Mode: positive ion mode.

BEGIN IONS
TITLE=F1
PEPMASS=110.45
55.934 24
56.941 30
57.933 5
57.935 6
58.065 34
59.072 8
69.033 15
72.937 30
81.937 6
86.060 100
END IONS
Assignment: Unassigned. Retention 6.1 min.

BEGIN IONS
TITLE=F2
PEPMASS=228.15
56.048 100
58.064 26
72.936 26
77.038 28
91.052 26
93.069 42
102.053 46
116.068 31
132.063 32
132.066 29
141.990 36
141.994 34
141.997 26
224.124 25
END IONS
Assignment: Not annotated. Retention 6.1 min.

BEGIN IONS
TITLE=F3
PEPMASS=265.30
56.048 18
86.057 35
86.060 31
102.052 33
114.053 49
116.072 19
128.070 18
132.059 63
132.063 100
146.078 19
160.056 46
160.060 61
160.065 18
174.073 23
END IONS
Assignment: Not annotated. Retention 6.1 min.

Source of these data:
Source given for the study: Water
Sample: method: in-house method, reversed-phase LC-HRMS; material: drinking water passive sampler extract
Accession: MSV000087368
